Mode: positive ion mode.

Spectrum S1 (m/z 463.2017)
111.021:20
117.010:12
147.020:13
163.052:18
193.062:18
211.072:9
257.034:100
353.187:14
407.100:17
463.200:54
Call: Tentative formulas, best first: C21H37O7P2+ (74% of fragment height). RT 832 s.

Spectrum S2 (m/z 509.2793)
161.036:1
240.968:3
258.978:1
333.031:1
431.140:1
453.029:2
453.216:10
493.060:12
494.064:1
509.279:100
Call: The ion is C29H43NaO4P+. This ion alone may not settle the call. RT 849 s.

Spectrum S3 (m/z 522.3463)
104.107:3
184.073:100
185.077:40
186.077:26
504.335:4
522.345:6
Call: Tentative composition C26H51NO7P+. What was isolated is the M+2 isotope of that ion. RT 857 s.

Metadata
Organism: Homo sapiens
Acquired on: LTQ Orbitrap Velos
Study design: Human Calu-3 lung cells were infected with pandemic H1N1 influenza virus (Cal04) or mock-infected, and lipids were profiled over a time course. Five biological replicates per condition and time point were collected.
Run details: extract: MPLEx chloroform/methanol, organic phase (lipids); time: 36 h; material: cultured lung cells, lipid extract; treatment: mock infection; strain: Calu-3; method: lipidomics LC-MS/MS, positive mode, C18 column, LTQ Orbitrap Velos
Title: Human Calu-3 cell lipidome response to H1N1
Keywords: omics, lipidomics, H7N9
MassIVE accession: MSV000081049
